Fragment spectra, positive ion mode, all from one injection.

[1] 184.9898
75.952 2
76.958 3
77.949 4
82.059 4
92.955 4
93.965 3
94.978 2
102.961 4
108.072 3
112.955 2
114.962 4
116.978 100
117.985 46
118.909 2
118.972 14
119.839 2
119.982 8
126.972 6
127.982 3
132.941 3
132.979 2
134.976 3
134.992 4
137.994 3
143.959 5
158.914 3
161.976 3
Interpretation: Likely inorganic or metal-containing ion. Observed at 6.2 min.

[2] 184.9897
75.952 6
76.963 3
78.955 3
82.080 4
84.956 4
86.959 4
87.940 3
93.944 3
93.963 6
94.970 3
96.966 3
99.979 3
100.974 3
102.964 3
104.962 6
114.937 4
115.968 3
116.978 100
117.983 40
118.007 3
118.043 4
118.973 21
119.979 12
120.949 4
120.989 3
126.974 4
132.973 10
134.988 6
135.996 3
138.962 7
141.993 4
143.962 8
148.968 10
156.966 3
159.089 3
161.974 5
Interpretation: Likely inorganic or metal-containing ion. Observed at 6.2 min.

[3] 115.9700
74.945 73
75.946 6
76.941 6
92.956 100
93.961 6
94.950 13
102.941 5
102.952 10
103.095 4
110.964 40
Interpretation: Likely inorganic or metal-containing ion. Observed at 6.2 min.

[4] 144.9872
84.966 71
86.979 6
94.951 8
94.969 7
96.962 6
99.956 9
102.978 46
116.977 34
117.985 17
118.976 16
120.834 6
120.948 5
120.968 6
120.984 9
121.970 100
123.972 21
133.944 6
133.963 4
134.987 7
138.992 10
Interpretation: Likely inorganic or metal-containing ion. Observed at 6.2 min.

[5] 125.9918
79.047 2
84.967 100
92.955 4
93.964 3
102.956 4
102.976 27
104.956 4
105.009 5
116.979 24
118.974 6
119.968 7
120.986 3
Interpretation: Likely inorganic or metal-containing ion. Observed at 6.2 min.

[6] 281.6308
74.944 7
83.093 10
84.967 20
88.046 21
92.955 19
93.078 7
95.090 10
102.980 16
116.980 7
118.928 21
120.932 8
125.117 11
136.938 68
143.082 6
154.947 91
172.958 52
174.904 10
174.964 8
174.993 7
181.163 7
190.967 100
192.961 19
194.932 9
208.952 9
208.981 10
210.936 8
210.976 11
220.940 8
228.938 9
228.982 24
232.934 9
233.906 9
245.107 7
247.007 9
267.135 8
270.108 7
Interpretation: Likely inorganic or metal-containing ion. A better scan would help confirm this. Observed at 6.2 min.

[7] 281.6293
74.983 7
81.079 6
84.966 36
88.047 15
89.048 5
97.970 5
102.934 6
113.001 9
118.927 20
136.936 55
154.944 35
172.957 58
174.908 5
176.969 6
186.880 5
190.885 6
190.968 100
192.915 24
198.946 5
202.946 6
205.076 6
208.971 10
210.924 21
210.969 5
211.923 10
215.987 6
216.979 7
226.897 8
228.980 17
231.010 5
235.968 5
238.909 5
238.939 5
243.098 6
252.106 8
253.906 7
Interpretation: Likely inorganic or metal-containing ion. A better scan would help confirm this. Observed at 6.3 min.

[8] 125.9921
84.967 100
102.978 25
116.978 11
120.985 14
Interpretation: Likely inorganic or metal-containing ion. Observed at 6.3 min.

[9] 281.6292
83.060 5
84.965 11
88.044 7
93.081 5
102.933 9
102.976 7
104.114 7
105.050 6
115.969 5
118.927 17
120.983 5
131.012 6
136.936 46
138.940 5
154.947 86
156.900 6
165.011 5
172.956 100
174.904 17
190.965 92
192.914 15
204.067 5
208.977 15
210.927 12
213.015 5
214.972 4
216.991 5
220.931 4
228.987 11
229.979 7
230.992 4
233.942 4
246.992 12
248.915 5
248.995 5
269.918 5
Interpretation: Likely inorganic or metal-containing ion. Observed at 6.3 min.

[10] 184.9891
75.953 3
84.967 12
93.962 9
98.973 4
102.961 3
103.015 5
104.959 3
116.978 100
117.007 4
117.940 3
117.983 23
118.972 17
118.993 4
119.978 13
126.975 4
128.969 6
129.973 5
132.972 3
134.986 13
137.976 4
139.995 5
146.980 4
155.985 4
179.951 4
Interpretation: Likely inorganic or metal-containing ion. Observed at 6.3 min.

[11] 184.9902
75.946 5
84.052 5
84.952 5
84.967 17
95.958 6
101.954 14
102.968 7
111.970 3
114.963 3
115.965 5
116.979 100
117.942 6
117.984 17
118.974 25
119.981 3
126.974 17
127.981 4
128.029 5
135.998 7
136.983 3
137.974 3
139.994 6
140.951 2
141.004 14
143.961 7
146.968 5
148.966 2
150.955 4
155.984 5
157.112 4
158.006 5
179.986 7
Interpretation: Likely inorganic or metal-containing ion. A better scan would help confirm this. Observed at 6.3 min.

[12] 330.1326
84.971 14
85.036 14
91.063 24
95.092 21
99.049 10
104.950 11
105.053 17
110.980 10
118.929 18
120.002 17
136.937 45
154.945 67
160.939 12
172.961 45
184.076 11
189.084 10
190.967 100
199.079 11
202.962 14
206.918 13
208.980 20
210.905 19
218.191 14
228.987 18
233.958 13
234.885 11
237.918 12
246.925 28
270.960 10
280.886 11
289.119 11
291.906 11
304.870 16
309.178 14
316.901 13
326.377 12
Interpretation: Precursor loses C6H10O4 to 184.076. Observed at 6.4 min.

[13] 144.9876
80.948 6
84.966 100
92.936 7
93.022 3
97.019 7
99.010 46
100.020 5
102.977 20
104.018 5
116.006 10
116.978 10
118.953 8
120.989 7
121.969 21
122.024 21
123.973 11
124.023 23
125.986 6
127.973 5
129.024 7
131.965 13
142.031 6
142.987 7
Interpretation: Likely inorganic or metal-containing ion. Observed at 6.4 min.

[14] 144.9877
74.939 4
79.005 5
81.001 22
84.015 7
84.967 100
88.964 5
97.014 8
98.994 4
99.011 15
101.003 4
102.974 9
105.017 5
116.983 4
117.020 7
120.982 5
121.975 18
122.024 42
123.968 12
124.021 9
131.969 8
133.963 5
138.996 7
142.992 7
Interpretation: Likely inorganic or metal-containing ion. Observed at 6.5 min.

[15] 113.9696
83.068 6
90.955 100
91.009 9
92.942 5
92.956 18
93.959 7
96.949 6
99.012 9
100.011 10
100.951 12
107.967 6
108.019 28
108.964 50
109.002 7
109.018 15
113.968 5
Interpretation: Likely inorganic or metal-containing ion. A better scan would help confirm this. Observed at 6.5 min.

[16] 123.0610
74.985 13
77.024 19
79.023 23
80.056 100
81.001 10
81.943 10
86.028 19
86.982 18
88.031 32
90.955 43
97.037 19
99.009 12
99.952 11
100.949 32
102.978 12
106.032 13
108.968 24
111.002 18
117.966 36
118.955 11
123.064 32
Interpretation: Precursor loses HNCO to 80.056. Observed at 6.5 min.

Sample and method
MS platform: impact
Study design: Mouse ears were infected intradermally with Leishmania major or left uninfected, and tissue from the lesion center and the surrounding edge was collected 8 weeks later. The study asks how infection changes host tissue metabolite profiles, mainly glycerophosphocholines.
Method: aqueous extract, LC-MS positive
Run type: pooled QC
Project: Leishmania major ear infection Apr 2017
Tags: cutaneous leishmaniasis, ear
